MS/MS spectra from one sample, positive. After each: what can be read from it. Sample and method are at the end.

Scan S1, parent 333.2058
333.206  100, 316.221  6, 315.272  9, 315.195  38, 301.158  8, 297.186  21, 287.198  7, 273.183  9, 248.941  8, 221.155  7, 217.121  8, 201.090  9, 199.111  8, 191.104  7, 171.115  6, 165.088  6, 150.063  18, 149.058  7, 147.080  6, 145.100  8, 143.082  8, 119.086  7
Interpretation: Likely formula C20H28O4 ([M+H]+, ion C20H29O4+). Observed at 8.7 min.

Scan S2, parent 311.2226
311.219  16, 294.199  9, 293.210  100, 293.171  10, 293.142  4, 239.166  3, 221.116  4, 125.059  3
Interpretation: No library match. Candidate ion formulas, none certain: C18H31O4+, score 0.93. If right, neutral C18H30O4, [M+H]+. Mass differences fit H2O to 293.210. Observed at 8.9 min.

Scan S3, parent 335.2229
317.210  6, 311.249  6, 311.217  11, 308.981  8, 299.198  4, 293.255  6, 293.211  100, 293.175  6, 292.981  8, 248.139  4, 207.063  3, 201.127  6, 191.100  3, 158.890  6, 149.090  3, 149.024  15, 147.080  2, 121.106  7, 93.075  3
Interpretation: Likely formula C20H30O4 ([M+H]+, ion C20H31O4+). Confidence 0.81. Observed at 8.9 min.
Peaks: 149.024 C8H5O3+; 201.127 C14H17O+; 293.175 C17H25O4+ (C3H6 lost); 293.211 C18H29O3+ (C2H2O lost); 317.210 C20H29O3+ (H2O lost)

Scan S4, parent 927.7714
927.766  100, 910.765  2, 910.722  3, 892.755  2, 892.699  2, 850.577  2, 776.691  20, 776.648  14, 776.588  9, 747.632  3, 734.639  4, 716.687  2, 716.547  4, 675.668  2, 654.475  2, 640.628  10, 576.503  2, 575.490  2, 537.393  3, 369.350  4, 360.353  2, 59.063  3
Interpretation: Ion formula probably C57H103N2O7+. This ion alone may not settle the call. Confidence 0.66. Observed at 9.3 min.
Peaks: 537.393 C30H53N2O6+; 575.490 C33H67O7+; 640.628 C40H82NO4+; 675.668 C45H87O3+; 716.547 C43H74NO7+; 716.687 C47H90NO3+; 734.639 C49H84NO3+; 776.691 C52H90NO3+; 927.766 C57H103N2O7+ precursor

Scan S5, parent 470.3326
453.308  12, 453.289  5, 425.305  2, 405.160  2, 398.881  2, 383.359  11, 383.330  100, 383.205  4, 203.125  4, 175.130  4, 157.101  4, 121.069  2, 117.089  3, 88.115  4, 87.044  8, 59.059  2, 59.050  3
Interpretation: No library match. Formula: undetermined. Mass differences fit NH3 to 453.308. Low-mass fragments fit 87.044 C4H7O2+. Observed at 9.7 min.

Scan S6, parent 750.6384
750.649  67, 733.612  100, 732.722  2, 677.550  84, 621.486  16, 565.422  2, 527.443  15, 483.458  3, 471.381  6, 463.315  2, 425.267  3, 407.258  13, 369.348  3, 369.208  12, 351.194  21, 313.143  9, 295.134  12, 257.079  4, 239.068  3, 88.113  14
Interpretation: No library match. Candidate ion formulas, none certain: C49H84NO4+, score 0.79. Assuming C49H84NO4+: main product ions: 733.612 C49H81O4+, 677.550 C45H73O4+, 621.486 C41H65O4+, 527.443 C35H59O3+, 471.381 C31H51O3+, 407.258 C27H35O3+, 351.194 C23H27O3+, 313.143 C19H21O4+, 295.134 C19H19O3+. Mass differences fit NH3 to 733.612. Observed at 9.7 min.

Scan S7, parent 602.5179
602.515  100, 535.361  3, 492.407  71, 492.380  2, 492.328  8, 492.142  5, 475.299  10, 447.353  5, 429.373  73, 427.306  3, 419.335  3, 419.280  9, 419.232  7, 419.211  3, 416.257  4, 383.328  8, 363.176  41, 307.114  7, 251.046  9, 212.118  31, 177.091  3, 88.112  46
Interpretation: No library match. Candidate ion formulas, none certain: C38H68NO4+, score 0.15. Low-mass fragments fit 88.112 C5H14N+. Observed at 9.8 min.

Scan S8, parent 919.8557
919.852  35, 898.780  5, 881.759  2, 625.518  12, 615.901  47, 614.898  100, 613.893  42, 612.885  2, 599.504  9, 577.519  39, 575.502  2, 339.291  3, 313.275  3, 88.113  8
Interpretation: Ion formula probably C58H112NO6+. The selected precursor is its M+1 isotope peak. Observed at 10.4 min.

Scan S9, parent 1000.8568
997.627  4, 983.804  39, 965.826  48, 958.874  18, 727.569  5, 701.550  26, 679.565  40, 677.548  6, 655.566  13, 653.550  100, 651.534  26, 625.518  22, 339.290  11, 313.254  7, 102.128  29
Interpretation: Ion formula probably C60H115NNaO8+. This ion alone may not settle the call. Confidence 0.58. Observed at 10.5 min.
Peaks: 102.128 C6H16N+; 313.254 C22H33O+; 625.518 C39H70NaO4+; 653.550 C41H74NaO4+; 655.566 C41H76NaO4+

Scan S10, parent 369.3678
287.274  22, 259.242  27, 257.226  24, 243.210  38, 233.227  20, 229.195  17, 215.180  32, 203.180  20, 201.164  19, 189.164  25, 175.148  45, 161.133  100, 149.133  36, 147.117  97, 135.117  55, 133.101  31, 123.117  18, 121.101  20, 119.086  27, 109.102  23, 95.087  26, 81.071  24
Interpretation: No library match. Formula: undetermined. Low-mass fragments fit 161.133 C12H17+, 149.133 C11H17+, 147.117 C11H15+, 135.117 C10H15+, 133.101 C10H13+, 123.117 C9H15+, 121.101 C9H13+, 119.086 C9H11+, 109.102 C8H13+, 95.087 C7H11+, 81.071 C6H9+. Observed at 10.6 min.

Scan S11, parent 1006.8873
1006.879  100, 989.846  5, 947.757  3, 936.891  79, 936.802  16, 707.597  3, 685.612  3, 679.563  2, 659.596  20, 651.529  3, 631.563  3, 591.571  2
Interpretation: Ion formula probably C65H116NO6+. Observed at 11.0 min.
Peaks: 651.529 C43H71O4+; 659.596 C43H79O4+; 936.802 C60H106NO6+ (C5H10 lost); 989.846 C65H113O6+ (NH3 lost); 1006.879 C65H116NO6+ precursor

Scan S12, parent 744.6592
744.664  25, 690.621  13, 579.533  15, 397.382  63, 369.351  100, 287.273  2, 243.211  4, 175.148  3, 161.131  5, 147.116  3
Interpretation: Tentatively the lipid CE 24:5 (C51H82O2, [M+NH4]+). Confidence 0.70. Observed at 11.0 min.
Peaks: 161.131 C12H17+; 369.351 C27H45+; 397.382 C29H49+; 690.621 C47H80NO2+ (C4H6 lost); 744.664 C51H86NO2+ precursor

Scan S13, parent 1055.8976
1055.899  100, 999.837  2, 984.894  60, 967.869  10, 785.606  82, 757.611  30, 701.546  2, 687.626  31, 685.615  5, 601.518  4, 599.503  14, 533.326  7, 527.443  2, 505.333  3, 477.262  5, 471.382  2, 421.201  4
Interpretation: Ion formula probably C68H120NaO6+. Observed at 11.2 min.
Peaks: 757.611 C49H82NaO4+; 785.606 C50H82NaO5+; 1055.899 C68H120NaO6+ precursor

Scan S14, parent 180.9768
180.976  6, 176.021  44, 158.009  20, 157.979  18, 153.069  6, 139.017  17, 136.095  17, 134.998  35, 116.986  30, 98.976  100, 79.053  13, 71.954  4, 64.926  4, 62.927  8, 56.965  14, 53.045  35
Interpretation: Reads as calcium adduct ion (CaC4H6O4Na+). Confidence 0.73. Observed at 11.8 min.

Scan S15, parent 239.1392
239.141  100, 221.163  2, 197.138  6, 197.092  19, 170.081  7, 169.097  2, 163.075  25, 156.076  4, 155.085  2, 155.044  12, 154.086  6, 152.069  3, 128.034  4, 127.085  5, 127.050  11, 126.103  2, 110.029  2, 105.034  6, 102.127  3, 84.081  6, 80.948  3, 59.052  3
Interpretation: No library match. Candidate ion formulas, none certain: C12H19N2O3+, score 0.26. Mass differences fit C3H6 to 197.092. Low-mass fragments fit 128.034 C5H6NO3+, 102.127 C6H16N+, 84.081 C5H10N+. Often a marker: 84.081 (lysine or pipecolate immonium); isomers are possible. Observed at 12.0 min.

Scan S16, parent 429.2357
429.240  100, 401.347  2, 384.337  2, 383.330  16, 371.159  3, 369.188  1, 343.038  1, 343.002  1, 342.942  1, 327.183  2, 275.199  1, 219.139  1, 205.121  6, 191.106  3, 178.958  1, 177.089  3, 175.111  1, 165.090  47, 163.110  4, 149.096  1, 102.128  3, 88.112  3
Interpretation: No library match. Formula: undetermined. Low-mass fragments fit 102.128 C6H16N+, 88.112 C5H14N+. Observed at 14.4 min.

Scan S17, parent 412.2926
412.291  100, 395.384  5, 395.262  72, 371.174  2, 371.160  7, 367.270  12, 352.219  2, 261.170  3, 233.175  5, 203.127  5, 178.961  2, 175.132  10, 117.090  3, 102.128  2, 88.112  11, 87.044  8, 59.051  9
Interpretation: Ion formula probably C19H42NO8+. Confidence 0.55. Observed at 14.6 min.
Peaks: 87.044 C4H7O2+; 117.090 C6H13O2+; 175.132 C9H19O3+; 203.127 C10H19O4+; 233.175 C12H25O4+; 367.270 C18H39O7+ (CH3NO lost); 395.262 C19H39O8+ (NH3 lost); 412.291 C19H42NO8+ precursor
Candidates for C19H38O8 [M+NH4]+, with the chance of each: CC(O)COC(C)COC(C)COC(C)COC(C)COC(C)COC=O (in silico) (12%); other (88%)

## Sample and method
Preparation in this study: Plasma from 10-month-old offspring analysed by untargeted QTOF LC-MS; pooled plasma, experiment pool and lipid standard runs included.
Run type: pooled QC
Data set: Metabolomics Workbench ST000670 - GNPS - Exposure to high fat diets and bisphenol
